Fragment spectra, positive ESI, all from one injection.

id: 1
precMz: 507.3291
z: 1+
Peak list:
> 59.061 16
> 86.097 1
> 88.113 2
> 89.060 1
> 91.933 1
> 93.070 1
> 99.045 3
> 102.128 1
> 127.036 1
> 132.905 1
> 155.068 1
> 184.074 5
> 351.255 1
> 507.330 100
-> Fragments with one fitting formula: 102.128 C6H16N+, 89.060 C4H9O2+, 88.113 C5H14N+, 86.097 C5H12N+, 59.061 C2H7N2+. Retention time: 3.3 min.

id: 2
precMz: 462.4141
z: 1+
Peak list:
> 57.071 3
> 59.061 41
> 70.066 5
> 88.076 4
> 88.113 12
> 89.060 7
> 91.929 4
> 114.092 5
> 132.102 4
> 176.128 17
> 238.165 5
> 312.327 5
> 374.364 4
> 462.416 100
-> Fragments with one fitting formula: 89.060 C4H9O2+, 88.113 C5H14N+, 88.076 C4H10NO+, 70.066 C4H8N+, 59.061 C2H7N2+, 57.071 C4H9+. Retention time: 3.3 min.

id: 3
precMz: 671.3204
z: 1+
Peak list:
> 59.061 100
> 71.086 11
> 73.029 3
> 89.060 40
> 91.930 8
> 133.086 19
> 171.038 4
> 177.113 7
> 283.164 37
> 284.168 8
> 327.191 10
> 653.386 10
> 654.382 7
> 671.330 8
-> Fragments with one fitting formula: 89.060 C4H9O2+, 71.086 C5H11+, 59.061 C2H7N2+. Retention time: 3.3 min.

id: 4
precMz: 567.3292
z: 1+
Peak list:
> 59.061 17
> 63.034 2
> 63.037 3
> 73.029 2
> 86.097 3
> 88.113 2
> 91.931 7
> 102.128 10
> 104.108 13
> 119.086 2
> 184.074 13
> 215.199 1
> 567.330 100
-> Fragments with one fitting formula: 119.086 C9H11+, 104.108 C5H14NO+, 102.128 C6H16N+, 88.113 C5H14N+, 86.097 C5H12N+, 73.029 C3H5O2+, 59.061 C2H7N2+. Retention time: 3.3 min.

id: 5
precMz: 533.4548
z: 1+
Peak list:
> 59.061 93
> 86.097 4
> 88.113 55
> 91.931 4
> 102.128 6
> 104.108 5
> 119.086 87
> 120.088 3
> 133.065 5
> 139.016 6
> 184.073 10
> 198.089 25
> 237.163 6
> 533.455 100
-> Ion formula C32H62NaO4+; adduct and structure open. Another ion of the same compound would help confirm this. Retention time: 3.3 min.

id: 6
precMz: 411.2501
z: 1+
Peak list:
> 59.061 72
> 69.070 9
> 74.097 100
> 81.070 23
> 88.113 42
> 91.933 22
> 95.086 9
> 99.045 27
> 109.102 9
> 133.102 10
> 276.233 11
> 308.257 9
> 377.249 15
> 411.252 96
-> Ion formula C21H40KO5+; adduct and structure open. Another ion of the same compound would help confirm this. Much of the strong signal is not assigned to this ion. Retention time: 3.4 min.

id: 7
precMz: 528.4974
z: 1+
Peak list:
> 57.071 49 "C4H9+"
> 59.061 100
> 71.086 74 "C5H11+"
> 85.102 52 "C6H13+"
> 88.113 74
> 89.060 31
> 101.060 28 "C5H9O2+"
> 111.045 25 "C6H7O2+"
> 129.055 35 "C6H9O3+"
> 133.086 20
> 147.065 25 "C6H11O4+"
> 311.258 30
> 387.289 13
> 511.475 15 "C32H63O4+ (loss of NH3)"
-> Ion formula C32H66NO4+; adduct and structure open. (p = 0.99). Retention time: 3.4 min.

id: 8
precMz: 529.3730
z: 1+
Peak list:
> 57.071 33 "C4H9+"
> 59.061 100
> 71.086 52 "C5H11+"
> 85.102 39 "C6H13+"
> 88.113 46
> 89.060 36
> 101.060 17 "C5H9O2+"
> 111.045 14 "C6H7O2+"
> 121.065 13 "C8H9O+"
> 129.055 15 "C6H9O3+"
> 133.086 17
> 147.065 13 "C6H11O4+"
> 291.233 9 "C19H31O2+"
> 311.259 14 "C19H35O3+"
-> Tentative composition C29H53O8+. (p = 0.81). Retention time: 3.4 min.

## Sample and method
Organism: Homo sapiens
MS platform: Q-Exactive
Preparation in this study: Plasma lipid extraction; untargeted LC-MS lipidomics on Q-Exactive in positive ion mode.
Clinical group: early-stage lung cancer
Method: positive mode LC-MS, Q-Exactive
Material: plasma
Study: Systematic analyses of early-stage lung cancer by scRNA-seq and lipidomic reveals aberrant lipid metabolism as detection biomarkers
